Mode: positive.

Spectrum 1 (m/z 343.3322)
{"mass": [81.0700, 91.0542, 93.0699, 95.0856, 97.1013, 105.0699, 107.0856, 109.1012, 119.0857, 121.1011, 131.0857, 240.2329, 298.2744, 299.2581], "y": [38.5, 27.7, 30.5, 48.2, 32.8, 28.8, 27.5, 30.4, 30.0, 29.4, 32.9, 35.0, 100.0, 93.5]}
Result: Best ion formula, uncertain: C20H43N2O2+. This spectrum alone may not be enough to confirm it. Eluted at 10.3 min.
Annotated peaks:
- 298.2744 C18H36NO2+ (loss of C2H7N)
- 240.2329 C15H30NO+
- 131.0857 C10H11+
- 121.1011 C9H13+
- 119.0857 C9H11+
- 109.1012 C8H13+
- 107.0856 C8H11+
- 105.0699 C8H9+
- 97.1013 C7H13+
- 95.0856 C7H11+
- 93.0699 C7H9+
- 91.0542 C7H7+
- 81.0700 C6H9+

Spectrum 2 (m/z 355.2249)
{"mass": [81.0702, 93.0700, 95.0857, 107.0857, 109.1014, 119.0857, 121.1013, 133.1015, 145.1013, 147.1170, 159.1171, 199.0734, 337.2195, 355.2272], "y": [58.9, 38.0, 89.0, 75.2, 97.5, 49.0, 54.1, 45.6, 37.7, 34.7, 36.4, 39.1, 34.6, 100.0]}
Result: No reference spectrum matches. Ranked ion formulas (unconfirmed): C21H32NaO3+ (92% of fragment height); C16H36O6P+ (92% of fragment height). Fragments with one fitting formula: 159.1171 C12H15+, 147.1170 C11H15+, 145.1013 C11H13+, 133.1015 C10H13+, 121.1013 C9H13+, 119.0857 C9H11+, 109.1014 C8H13+, 107.0857 C8H11+, 95.0857 C7H11+, 93.0700 C7H9+, 81.0702 C6H9+. Eluted at 10.3 min.

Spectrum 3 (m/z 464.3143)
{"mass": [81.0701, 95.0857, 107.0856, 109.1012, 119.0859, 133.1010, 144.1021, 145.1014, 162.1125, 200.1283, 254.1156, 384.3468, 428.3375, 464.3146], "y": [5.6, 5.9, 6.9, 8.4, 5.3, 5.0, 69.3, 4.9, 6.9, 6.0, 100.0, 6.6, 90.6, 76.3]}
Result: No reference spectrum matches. No formula scored well. Losses from the precursor: HCl to 428.3375. Fragments with one fitting formula: 162.1125 C7H16NO3+, 144.1021 C7H14NO2+, 119.0859 C9H11+, 109.1012 C8H13+, 107.0856 C8H11+, 95.0857 C7H11+, 81.0701 C6H9+. Eluted at 10.3 min.

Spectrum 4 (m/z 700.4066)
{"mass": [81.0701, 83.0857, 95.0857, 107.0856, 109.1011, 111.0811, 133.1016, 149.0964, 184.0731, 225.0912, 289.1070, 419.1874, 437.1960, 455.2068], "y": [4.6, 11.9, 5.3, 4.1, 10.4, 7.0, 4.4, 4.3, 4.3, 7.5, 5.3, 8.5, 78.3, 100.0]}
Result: Likely formula C39H54O10 ([M+NH4]+, ion C39H58NO10+). Eluted at 10.3 min.
Annotated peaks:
- 455.2068 C26H31O7+
- 437.1960 C26H29O6+
- 289.1070 C16H17O5+
- 225.0912 C15H13O2+
- 149.0964 C10H13O+
- 133.1016 C10H13+
- 111.0811 C7H11O+
- 109.1011 C8H13+
- 107.0856 C8H11+
- 95.0857 C7H11+
- 83.0857 C6H11+
- 81.0701 C6H9+

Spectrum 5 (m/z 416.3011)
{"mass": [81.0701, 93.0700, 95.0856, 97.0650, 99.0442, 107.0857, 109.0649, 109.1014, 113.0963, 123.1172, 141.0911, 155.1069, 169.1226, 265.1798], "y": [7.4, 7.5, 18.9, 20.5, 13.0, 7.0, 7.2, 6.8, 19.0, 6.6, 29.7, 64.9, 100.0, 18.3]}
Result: Best ion formula, uncertain: C22H42NO6+. Eluted at 10.3 min.
Annotated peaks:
- 169.1226 C10H17O2+
- 155.1069 C9H15O2+
- 141.0911 C8H13O2+
- 123.1172 C9H15+
- 113.0963 C7H13O+
- 109.1014 C8H13+
- 109.0649 C7H9O+
- 107.0857 C8H11+
- 99.0442 C5H7O2+
- 97.0650 C6H9O+
- 95.0856 C7H11+
- 93.0700 C7H9+
- 81.0701 C6H9+

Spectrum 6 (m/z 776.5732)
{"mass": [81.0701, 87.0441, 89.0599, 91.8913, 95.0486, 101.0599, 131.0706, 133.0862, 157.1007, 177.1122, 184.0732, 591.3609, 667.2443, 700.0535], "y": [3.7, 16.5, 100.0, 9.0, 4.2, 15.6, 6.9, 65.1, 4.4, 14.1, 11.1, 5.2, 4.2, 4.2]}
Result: Best ion formula, uncertain: C38H82NO14+. Likely class: Organooxygen compounds. Eluted at 10.4 min.
Possible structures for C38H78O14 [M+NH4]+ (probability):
- CCCCCCCCCCCCOCCOCCOCCOCCOCCOCCOCCOCCOCCOCCOCCOCCOCCO (42%)
- something else (58%)
Annotated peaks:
- 591.3609 C26H55O14+
- 184.0732 C9H12O4+•
- 177.1122 C8H17O4+
- 157.1007 C12H13+
- 133.0862 C6H13O3+
- 131.0706 C6H11O3+
- 101.0599 C5H9O2+
- 95.0486 C6H7O+
- 89.0599 C4H9O2+
- 87.0441 C4H7O2+

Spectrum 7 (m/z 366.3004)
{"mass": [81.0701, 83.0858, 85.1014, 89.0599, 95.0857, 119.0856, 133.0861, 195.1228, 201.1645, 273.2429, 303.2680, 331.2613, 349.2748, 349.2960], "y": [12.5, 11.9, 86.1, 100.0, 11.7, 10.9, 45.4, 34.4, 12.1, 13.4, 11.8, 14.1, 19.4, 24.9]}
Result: Best ion formula, uncertain: C22H40NO3+. Eluted at 10.5 min.
Annotated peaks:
- 349.2748 C22H37O3+ (loss of NH3)
- 303.2680 C21H35O+ (loss of CH5NO2)
- 273.2429 C16H33O3+ (loss of C6H7N)
- 201.1645 C15H21+
- 119.0856 C9H11+
- 95.0857 C7H11+
- 85.1014 C6H13+
- 83.0858 C6H11+
- 81.0701 C6H9+

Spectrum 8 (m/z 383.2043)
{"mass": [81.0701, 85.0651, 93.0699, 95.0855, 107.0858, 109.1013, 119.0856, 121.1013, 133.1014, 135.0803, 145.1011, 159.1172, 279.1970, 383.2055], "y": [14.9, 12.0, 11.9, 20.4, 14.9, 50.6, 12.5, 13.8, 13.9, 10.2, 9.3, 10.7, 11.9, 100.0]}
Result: Tentatively Tributyl citrate, CCCCOC(=O)CC(O)(CC(=O)OCCCC)C(=O)OCCCC or a related isomer (C18H32O7, [M+Na]+). This ion alone may not settle the call. Eluted at 10.5 min.
Annotated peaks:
- 383.2055 C18H32NaO7+ precursor
- 159.1172 C12H15+
- 145.1011 C11H13+
- 135.0803 C9H11O+
- 133.1014 C10H13+
- 121.1013 C9H13+
- 119.0856 C9H11+
- 109.1013 C8H13+
- 107.0858 C8H11+
- 95.0855 C7H11+
- 93.0699 C7H9+
- 85.0651 C5H9O+
- 81.0701 C6H9+

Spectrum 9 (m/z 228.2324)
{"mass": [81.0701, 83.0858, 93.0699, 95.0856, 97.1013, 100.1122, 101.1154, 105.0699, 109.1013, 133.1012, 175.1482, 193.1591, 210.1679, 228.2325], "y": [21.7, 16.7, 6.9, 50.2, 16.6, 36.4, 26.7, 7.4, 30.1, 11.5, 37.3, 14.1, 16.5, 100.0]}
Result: Likely formula C14H29NO ([M+H]+, ion C14H30NO+). Eluted at 10.7 min.
Annotated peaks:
- 228.2325 C14H30NO+ precursor
- 109.1013 C8H13+
- 100.1122 C6H14N+
- 97.1013 C7H13+
- 95.0856 C7H11+
- 93.0699 C7H9+
- 83.0858 C6H11+
- 81.0701 C6H9+

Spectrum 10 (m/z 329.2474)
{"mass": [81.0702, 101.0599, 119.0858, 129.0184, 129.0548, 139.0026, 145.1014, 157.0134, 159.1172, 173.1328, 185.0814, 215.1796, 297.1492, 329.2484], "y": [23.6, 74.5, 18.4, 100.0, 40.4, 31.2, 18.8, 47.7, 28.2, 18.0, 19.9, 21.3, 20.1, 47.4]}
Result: Ion formula C22H33O2+; adduct and structure open. Eluted at 10.7 min.
Annotated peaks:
- 329.2484 C22H33O2+ precursor
- 215.1796 C16H23+
- 173.1328 C13H17+
- 159.1172 C12H15+
- 145.1014 C11H13+
- 119.0858 C9H11+
- 101.0599 C5H9O2+
- 81.0702 C6H9+

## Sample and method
Source given for the study: Ocean Environmental Samples
Acquired on: Q Exactive
Study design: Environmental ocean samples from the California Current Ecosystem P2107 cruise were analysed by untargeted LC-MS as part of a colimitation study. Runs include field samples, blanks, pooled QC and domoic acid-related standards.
Method: Q Exactive
Title: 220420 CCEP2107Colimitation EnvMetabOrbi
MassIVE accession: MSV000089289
